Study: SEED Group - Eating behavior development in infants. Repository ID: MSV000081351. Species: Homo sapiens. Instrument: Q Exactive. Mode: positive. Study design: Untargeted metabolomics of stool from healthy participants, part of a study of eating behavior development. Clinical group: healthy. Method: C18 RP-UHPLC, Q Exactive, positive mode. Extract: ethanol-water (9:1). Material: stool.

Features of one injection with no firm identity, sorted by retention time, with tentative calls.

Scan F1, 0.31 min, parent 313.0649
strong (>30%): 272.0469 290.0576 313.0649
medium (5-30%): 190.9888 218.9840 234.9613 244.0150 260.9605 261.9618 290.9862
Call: No annotation.

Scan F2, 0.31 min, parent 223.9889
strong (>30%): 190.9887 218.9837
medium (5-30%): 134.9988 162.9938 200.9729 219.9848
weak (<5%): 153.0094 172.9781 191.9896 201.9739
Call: Likely metal adduct ion. (p = 0.58)

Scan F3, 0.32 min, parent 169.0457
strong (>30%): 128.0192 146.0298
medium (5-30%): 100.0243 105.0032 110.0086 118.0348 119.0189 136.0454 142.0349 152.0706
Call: Probably not a sample metabolite as such: magnesium adduct ion, MgC5H9N2O3+. (p = 0.93)

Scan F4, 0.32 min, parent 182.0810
strong (>30%): 123.0440 [C7H7O2+ (loss of C2H5NO)] 128.0192 136.0757 [C8H10NO+ tyrosine immonium] 165.0546 [C9H9O3+ (loss of NH3)]
medium (5-30%): 100.0243 119.0491 [C8H7O+ (loss of CH5NO2)] 142.0349 147.0439 [C9H7O2+ (loss of H2O + NH3)] 160.0455 182.0805 [precursor]
Call: [M+H]+ of C9H11NO3, probably Tyrosine, NC(Cc1ccc(O)cc1)C(=O)O. (p = 0.85).
Ranked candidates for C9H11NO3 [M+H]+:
85% Tyrosine, NC(Cc1ccc(O)cc1)C(=O)O
15% none of these

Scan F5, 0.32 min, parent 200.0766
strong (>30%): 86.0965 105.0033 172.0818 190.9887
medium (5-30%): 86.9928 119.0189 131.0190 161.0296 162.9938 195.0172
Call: Losses from the precursor: CO to 172.0818.

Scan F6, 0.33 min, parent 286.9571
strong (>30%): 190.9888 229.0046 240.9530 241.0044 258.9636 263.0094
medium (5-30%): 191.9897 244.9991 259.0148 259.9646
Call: Losses from the precursor: CO to 258.9636, CH2O2 to 240.9530.

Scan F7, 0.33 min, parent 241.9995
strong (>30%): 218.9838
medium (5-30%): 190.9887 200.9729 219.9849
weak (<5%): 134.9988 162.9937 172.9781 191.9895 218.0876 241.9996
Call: Likely inorganic or metal-containing ion. (p = 0.80)

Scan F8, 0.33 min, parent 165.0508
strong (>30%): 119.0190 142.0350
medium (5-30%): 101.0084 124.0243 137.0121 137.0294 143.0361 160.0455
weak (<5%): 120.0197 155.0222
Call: Probably not a sample metabolite as such: magnesium adduct ion, MgC6H9N2O2+. (p = 0.94)

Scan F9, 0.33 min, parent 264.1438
strong (>30%): 122.0713 200.1281 [C10H18NO3+ (loss of CH2O2 + H2O)] 218.9838 228.1231 [C11H18NO4+ (loss of 2 H2O)] 246.1335 [C11H20NO5+ (loss of H2O)]
medium (5-30%): 86.0965 [C5H12N+ (loss of C6H10O6)] 144.0478 182.1176 [C10H16NO2+ (loss of CH6O4)] 200.9728 218.1388 [C10H20NO4+ (loss of CH2O2)]
Call: C11H22NO6+; most likely C11H21NO6 as [M+H]+. No structure assigned. Likely class: Carboxylic acids and derivatives. (p = 0.95).
Ranked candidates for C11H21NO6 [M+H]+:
19% CC(C)CC(NCC(=O)C(O)C(O)CO)C(=O)O
6% CC(C)CC(NCC1(O)OCC(O)C1O)C(=O)O (in silico)
75% none of these

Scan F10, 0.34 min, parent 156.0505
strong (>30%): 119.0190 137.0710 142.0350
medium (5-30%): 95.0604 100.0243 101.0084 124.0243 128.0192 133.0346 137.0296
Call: Probably not a sample metabolite as such: magnesium adduct ion, MgC5H10NO3+. (p = 0.67)

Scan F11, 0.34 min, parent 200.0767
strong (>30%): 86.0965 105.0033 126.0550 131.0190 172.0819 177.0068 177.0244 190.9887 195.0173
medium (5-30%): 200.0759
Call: Losses from the precursor: CO to 172.0819.

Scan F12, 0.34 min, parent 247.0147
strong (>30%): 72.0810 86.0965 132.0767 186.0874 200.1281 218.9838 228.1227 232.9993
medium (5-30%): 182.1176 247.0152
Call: Losses from the precursor: C2H4 to 218.9838.

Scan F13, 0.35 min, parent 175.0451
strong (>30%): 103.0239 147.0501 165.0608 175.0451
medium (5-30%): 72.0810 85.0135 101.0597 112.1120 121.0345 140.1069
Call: Losses from the precursor: CO to 147.0501.

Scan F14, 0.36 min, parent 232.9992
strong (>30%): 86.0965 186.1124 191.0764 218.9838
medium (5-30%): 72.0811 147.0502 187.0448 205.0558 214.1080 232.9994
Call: Not annotated.

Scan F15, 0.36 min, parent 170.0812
strong (>30%): 152.0706 [C8H10NO2+ (loss of H2O)]
medium (5-30%): 100.0243 105.0032 119.0189 128.0192 129.0202 134.0600 [C8H8NO+ (loss of 2 H2O)] 142.0349 146.0298 170.0809 [precursor]
Call: C8H12NO3+; most likely C8H11NO3 as [M+H]+. No structure assigned. This scan alone may not settle the call. (p = 0.90)

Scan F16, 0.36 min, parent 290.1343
strong (>30%): 290.1344 [precursor]
medium (5-30%): 87.0441 [C4H7O2+] 146.0924 [C5H12N3O2+ (loss of C6H8O4)] 159.0280 [C6H7O5+ (loss of C5H13N3O)] 191.0765 200.1030 [C8H14N3O3+ (loss of C3H6O3)] 272.1234 [C11H18N3O5+ (loss of H2O)]
weak (<5%): 84.0810 [C5H10N+] 86.0965 [C5H12N+] 114.0662 [C4H8N3O+ (loss of C7H12O5)]
Call: The ion is C11H20N3O6+. This scan alone may not settle the call. (p = 0.91)

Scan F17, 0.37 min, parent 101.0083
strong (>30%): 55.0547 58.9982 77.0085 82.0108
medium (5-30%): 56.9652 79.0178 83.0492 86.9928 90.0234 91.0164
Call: Losses from the precursor: C2H2O to 58.9982.

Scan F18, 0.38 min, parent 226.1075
strong (>30%): 101.0597 [C5H9O2+ (loss of C6H7NO2)] 108.0443 [C6H6NO+ (loss of C5H10O3)] 126.0549 [C6H8NO2+ (loss of C5H8O2)] 220.9813 226.1067 [precursor]
medium (5-30%): 55.0547 [C4H7+ (loss of C7H9NO4)] 83.0492 [C5H7O+ (loss of C6H9NO3)] 110.0712 156.0768 208.0957 [C11H14NO3+ (loss of H2O)]
Call: C11H16NO4+; most likely C11H15NO4 as [M+H]+. No structure assigned. (p = 0.82)

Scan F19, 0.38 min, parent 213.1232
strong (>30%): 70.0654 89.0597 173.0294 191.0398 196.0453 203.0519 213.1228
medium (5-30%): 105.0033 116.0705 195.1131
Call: C10H17N2O3+; most likely C10H16N2O3 as [M+H]+. No structure assigned.

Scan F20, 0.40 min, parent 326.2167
strong (>30%): 86.0965 [C5H12N+] 89.0597 [C4H9O2+] 132.1019 [C6H14NO2+ (loss of C8H18O5)] 133.0858 195.1226 [C8H19O5+ (loss of C6H13NO2)]
medium (5-30%): 107.0702 [C4H11O3+] 151.0965 [C6H15O4+ (loss of C8H17NO3)] 177.1120 [C8H17O4+ (loss of C6H15NO3)]
weak (<5%): 87.0998 196.1260
Call: Ion formula probably C14H32NO7+. Another ion of the same compound would help confirm this. (p = 0.70)

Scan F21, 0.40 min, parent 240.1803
strong (>30%): 89.0597 [C4H9O2+ (loss of C6H17NO3)] 133.0859 195.1227 [C8H19O5+ (loss of C2H7N)] 218.0874
medium (5-30%): 84.9598 86.0965 140.0341 177.1124 [C8H17O4+ (loss of C2H9NO)] 200.0766 234.9613
Call: Tentatively 3,6,9,12-Tetraoxatetradecan-1-ol, CCOCCOCCOCCOCCO (C10H22O5, [M+NH4]+). Likely class: Organooxygen compounds. (p = 0.69).
Ranked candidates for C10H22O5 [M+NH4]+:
69% 3,6,9,12-Tetraoxatetradecan-1-ol, CCOCCOCCOCCOCCO
31% none of these

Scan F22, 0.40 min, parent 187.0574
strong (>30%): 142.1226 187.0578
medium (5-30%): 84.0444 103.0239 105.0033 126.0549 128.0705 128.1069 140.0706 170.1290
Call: Fragments with one fitting formula: 84.0444 C4H6NO+.

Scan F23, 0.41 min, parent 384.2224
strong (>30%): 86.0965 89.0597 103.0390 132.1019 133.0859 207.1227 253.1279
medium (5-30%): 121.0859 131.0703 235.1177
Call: Formula candidates: C16H34NO9+ (score 0.78, explains 94%). If C16H34NO9+: peaks explained: 253.1279 C10H21O7+, 235.1177 C10H19O6+, 207.1227 C9H19O5+, 131.0703 C6H11O3+, 121.0859 C5H13O3+, 103.0390 C4H7O3+, 89.0597 C4H9O2+.

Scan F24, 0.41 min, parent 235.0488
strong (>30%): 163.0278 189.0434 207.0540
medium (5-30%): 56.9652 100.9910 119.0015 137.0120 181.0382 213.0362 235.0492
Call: Likely metal adduct ion. (p = 0.90)

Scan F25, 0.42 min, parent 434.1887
strong (>30%): 169.0971 [C8H13N2O2+] 434.1888 [precursor]
medium (5-30%): 70.0653 [C4H8N+] 72.0810 [C4H10N+] 127.0865 [C6H11N2O+] 201.0691 306.1295 [C12H24N3O2S2+ (loss of C5H8N2O2)] 323.1566 [C12H27N4O2S2+ (loss of C5H5NO2)] 416.1777 [C17H30N5O3S2+ (loss of H2O)]
weak (<5%): 235.0567
Call: C17H32N5O4S2+; most likely C17H31N5O4S2 as [M+H]+. No structure assigned. (p = 0.87)

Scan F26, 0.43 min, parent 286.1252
strong (>30%): 153.0408 196.0944 [C8H15NNaO3+ (loss of C3H6O3)] 259.0146 269.0502 286.1248 [precursor]
medium (5-30%): 70.0654 [C4H8N+] 84.0809 [C5H10N+] 116.0706 [C5H10NO2+ (loss of C6H11NaO4)] 156.0767 191.0400
Call: C11H21NNaO6+; most likely C11H21NO6 as [M+Na]+. No structure assigned. This scan alone may not settle the call. (p = 0.76)

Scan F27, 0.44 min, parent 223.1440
strong (>30%): 101.0597 [C5H9O2+ (loss of C7H10N2)] 123.0916 [C7H11N2+ (loss of C5H8O2)] 162.0549 218.9836 223.1440 [precursor]
medium (5-30%): 55.0547 [C4H7+ (loss of C8H12N2O2)] 116.0706 [C5H10NO2+ (loss of C7H9N)] 178.0858 [C10H12NO2+ (loss of C2H7N)] 190.9886 200.0765
Call: The ion is C12H19N2O2+. This scan alone may not settle the call. (p = 0.97)

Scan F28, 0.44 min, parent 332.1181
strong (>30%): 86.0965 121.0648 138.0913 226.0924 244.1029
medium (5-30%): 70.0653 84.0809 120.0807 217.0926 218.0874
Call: Fragments with one fitting formula: 121.0648 C8H9O+, 120.0807 C8H10N+, 86.0965 C5H12N+, 84.0809 C5H10N+, 70.0653 C4H8N+.

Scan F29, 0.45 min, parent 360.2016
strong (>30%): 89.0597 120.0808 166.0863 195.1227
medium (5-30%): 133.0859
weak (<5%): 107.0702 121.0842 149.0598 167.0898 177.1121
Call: Formula candidates: C17H30NO7+ (score 0.87, explains 90%). If C17H30NO7+: fragment formulas: 195.1227 C8H19O5+, 177.1121 C8H17O4+, 166.0863 C9H12NO2+, 107.0702 C4H11O3+, 89.0597 C4H9O2+.

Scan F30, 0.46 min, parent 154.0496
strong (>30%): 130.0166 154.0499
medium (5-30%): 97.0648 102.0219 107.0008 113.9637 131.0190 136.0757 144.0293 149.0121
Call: Ion formula probably C7H8NO3+.

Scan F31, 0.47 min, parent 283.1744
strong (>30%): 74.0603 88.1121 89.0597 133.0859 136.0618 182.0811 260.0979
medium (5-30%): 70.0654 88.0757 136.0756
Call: Fragments with one fitting formula: 89.0597 C4H9O2+, 88.1121 C5H14N+, 88.0757 C4H10NO+, 74.0603 C3H8NO+, 70.0654 C4H8N+.

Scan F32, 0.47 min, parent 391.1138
strong (>30%): 124.0393 [C6H6NO2+]
medium (5-30%): 106.0287 [C6H4NO+] 120.0806 [C8H10N+] 149.0233 [C8H5O3+] 268.0812 [C12H14NO6+ (loss of C6H5NO2)] 391.1130 [precursor]
weak (<5%): 71.0858 109.0284 125.0427 166.0863
Call: [M+H]+ of C18H18N2O8; a weak lead is O=C(OC1C(O)C(O)C(OC(=O)c2cccnc2)C(O)C1O)c1cccnc1 or something close to it. Likely class: Pyridines and derivatives. (p = 0.52).
Ranked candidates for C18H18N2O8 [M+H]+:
13% O=C(OC1C(O)C(O)C(OC(=O)c2cccnc2)C(O)C1O)c1cccnc1
4% O=C(OCC1OC(OC(=O)c2cccnc2)C(O)C(O)C1O)c1cccnc1 (in silico)
83% none of these

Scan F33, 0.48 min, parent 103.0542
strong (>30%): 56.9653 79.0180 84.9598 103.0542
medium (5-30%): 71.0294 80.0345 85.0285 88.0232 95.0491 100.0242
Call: Ion formula probably C8H7+. Another ion of the same compound would help confirm this. Much of the strong signal is not assigned to this ion.

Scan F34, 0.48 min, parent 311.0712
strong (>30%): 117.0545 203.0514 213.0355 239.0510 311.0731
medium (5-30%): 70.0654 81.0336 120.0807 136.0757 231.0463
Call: Formula candidates: C9H15N2O10+ (score 0.55, explains 96%). Top candidate: [M+H]+ of C9H14N2O10. If C9H15N2O10+: assigned ions: 239.0510 C6H11N2O8+, 231.0463 C4H11N2O9+, 213.0355 C4H9N2O8+, 203.0514 C3H11N2O8+, 136.0757 C8H10NO+, 117.0545 C5H9O3+, 81.0336 C5H5O+, 70.0654 C4H8N+.
